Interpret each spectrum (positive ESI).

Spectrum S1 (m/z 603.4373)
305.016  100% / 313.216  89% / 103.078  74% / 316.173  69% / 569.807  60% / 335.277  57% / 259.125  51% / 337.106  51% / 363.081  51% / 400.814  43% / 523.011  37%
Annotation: Best ion formula, uncertain: C31H64NaO9+. This ion alone may not settle the call. Eluted at 460 s.

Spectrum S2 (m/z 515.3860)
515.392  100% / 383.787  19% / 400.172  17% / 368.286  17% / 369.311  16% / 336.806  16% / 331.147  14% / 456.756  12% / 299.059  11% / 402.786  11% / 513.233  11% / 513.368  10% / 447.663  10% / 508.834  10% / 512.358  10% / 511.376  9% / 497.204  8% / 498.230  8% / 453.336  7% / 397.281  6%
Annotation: Best ion formula, uncertain: C27H56NaO7+. This ion alone may not settle the call. Eluted at 462 s.

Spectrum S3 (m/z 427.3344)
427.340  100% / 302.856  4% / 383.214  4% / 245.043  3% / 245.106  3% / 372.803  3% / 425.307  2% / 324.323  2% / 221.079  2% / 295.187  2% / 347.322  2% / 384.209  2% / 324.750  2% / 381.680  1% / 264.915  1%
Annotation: Best ion formula, uncertain: C23H48NaO5+. This ion alone may not settle the call. Eluted at 463 s.

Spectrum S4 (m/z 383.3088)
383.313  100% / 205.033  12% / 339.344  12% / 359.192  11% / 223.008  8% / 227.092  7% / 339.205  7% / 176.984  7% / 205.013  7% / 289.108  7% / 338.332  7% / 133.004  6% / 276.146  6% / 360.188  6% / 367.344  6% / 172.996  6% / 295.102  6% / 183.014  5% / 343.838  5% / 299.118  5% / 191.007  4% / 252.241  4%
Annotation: Best ion formula, uncertain: C21H44NaO4+. This ion alone may not settle the call. Eluted at 463 s.

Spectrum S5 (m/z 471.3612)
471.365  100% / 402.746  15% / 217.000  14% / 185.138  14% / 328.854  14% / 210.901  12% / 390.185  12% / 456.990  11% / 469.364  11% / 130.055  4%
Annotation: Best ion formula, uncertain: C25H52NaO6+. This ion alone may not settle the call. Some main peaks are unassigned, so the spectrum may be mixed. Eluted at 464 s.

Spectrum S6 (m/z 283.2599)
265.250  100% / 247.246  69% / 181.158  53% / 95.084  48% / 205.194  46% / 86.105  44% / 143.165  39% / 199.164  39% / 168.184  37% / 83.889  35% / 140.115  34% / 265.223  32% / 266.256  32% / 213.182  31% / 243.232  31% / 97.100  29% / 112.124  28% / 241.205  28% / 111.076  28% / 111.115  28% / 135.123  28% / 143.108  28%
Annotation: Composition C18H35O2+; not identified further. This scan alone may not settle the call. Some main peaks are unassigned, so the spectrum may be mixed. Eluted at 465 s.

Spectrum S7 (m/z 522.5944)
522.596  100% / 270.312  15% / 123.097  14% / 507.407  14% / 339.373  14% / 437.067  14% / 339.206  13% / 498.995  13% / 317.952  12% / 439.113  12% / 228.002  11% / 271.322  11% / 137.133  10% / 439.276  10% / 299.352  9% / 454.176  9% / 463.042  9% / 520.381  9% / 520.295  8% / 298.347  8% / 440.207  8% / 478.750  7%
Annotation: Best ion formula, uncertain: C36H76N+. This scan alone may not settle the call. Some main peaks are unassigned, so the spectrum may be mixed. Eluted at 466 s.

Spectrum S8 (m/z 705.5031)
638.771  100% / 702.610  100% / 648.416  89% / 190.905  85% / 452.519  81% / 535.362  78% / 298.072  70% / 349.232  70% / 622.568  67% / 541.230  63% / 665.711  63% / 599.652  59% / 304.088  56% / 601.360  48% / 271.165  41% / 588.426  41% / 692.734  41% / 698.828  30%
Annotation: Best ion formula, uncertain: C36H74NaO11+. This ion alone may not settle the call. Eluted at 472 s.

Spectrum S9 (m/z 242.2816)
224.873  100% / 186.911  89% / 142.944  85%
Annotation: Best ion formula, uncertain: C16H36N+. This scan alone may not settle the call. Eluted at 486 s.

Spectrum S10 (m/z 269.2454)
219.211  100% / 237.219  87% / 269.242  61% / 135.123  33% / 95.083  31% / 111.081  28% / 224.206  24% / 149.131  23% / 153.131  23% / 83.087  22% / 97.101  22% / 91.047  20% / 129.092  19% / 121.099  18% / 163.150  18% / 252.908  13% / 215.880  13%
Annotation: Neutral losses: CH4O to 237.219. By mass alone: 97.101 C7H13+, 83.087 C6H11+. Eluted at 487 s.

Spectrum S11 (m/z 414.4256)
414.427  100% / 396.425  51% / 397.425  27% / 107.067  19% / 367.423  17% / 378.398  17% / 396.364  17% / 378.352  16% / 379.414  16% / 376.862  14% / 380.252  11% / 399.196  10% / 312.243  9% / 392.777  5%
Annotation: Best ion formula, uncertain: C26H56NO2+. This scan alone may not settle the call. Eluted at 487 s.

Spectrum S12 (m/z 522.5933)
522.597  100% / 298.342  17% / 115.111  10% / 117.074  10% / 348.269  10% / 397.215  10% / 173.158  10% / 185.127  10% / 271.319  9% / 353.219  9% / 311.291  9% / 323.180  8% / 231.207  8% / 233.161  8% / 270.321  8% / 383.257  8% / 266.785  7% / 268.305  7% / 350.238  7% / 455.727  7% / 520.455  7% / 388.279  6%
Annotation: Best ion formula, uncertain: C36H76N+. This scan alone may not settle the call. Eluted at 490 s.

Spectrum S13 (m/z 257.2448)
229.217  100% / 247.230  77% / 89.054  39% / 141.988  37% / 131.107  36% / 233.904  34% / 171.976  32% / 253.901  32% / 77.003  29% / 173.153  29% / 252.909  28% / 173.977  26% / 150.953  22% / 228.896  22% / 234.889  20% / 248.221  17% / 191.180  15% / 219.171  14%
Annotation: Best ion formula, uncertain: C16H33O2+. This scan alone may not settle the call. Eluted at 495 s.

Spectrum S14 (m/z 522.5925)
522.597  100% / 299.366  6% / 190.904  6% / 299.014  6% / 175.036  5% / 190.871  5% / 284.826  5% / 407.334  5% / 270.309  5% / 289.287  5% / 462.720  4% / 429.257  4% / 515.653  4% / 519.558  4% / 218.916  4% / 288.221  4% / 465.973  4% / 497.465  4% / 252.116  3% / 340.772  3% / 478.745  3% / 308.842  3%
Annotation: Best ion formula, uncertain: C36H76N+. This scan alone may not settle the call. Eluted at 530 s.

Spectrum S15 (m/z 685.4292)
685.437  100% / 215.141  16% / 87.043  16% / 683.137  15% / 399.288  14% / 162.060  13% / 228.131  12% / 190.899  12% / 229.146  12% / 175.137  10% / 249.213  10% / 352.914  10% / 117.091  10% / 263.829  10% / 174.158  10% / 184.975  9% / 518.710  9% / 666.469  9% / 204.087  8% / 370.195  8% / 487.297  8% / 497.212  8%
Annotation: Best ion formula, uncertain: C42H63NaO4P+. This ion alone may not settle the call. Eluted at 531 s.

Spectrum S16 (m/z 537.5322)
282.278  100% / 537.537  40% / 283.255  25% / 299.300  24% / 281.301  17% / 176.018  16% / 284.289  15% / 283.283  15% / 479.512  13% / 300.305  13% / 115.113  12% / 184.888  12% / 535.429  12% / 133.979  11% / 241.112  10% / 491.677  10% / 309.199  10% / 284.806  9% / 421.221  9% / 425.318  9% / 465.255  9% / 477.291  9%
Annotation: Best ion formula, uncertain: C34H69N2O2+. Eluted at 532 s.

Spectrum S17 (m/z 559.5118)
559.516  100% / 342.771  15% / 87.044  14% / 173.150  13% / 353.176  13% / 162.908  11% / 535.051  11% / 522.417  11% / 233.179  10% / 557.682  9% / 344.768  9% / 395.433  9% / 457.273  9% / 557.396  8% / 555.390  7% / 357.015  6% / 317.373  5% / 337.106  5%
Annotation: Best ion formula, uncertain: C34H68N2NaO2+. This ion alone may not settle the call. Eluted at 532 s.

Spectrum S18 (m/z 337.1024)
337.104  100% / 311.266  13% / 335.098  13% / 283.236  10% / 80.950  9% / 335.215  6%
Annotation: Best ion formula, uncertain: C18H18NaO5+. This ion alone may not settle the call. Eluted at 538 s.

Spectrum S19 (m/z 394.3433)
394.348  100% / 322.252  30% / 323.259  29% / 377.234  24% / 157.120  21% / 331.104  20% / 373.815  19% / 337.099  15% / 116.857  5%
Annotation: Best ion formula, uncertain: C28H44N+. This scan alone may not settle the call. Eluted at 539 s.

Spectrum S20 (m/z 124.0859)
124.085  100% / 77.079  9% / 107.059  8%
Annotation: Composition C6H10N3+; not identified further. This scan alone may not settle the call. Eluted at 543 s.

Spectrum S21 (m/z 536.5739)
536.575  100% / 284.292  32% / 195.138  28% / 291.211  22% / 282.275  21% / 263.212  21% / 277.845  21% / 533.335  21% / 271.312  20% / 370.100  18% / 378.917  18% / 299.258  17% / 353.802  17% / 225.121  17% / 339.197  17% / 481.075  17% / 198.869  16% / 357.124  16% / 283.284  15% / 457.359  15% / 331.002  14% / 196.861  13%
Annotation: Best ion formula, uncertain: C36H74NO+. This scan alone may not settle the call. Some main peaks are unassigned, so the spectrum may be mixed. Eluted at 545 s.

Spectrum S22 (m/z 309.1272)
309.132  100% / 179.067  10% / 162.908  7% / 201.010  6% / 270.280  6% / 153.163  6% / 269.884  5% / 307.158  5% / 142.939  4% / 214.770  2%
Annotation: Best ion formula, uncertain: C14H22NaO6+. This ion alone may not settle the call. Eluted at 549 s.

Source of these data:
Organism or sample type: Homo sapiens
Instrument: maXis
Study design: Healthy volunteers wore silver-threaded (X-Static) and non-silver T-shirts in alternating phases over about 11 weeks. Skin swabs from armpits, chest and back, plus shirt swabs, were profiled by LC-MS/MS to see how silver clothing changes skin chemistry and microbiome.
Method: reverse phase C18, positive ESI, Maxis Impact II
Material: skin swab, armpit
Clinical group: healthy
Time: Week 4
Title: Lululemon clothes study
